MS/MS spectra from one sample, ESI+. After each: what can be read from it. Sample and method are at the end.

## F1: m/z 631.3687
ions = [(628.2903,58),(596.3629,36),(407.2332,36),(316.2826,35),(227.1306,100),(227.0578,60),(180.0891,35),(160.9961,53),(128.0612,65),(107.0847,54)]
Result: Small ions: 107.0847 C8H11+. Retention time: 257 s.

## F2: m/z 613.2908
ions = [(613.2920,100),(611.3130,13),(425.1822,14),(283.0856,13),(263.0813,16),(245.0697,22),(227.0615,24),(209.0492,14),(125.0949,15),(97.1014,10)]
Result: Small ions: 97.1014 C7H13+. Retention time: 264 s.

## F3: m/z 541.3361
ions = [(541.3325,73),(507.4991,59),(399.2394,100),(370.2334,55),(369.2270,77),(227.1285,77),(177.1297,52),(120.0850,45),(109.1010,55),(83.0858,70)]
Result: Small ions: 109.1010 C8H13+, 83.0858 C6H11+. Retention time: 289 s.

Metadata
Sample origin: Homo sapiens
Mass spectrometer: maXis
Preparation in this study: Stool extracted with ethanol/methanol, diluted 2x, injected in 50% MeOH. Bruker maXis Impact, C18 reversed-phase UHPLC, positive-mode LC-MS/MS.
Run details: material: stool; clinical group: born by C-section; treatment: antibiotic use within <1 month; extract: 90% EtOH
Data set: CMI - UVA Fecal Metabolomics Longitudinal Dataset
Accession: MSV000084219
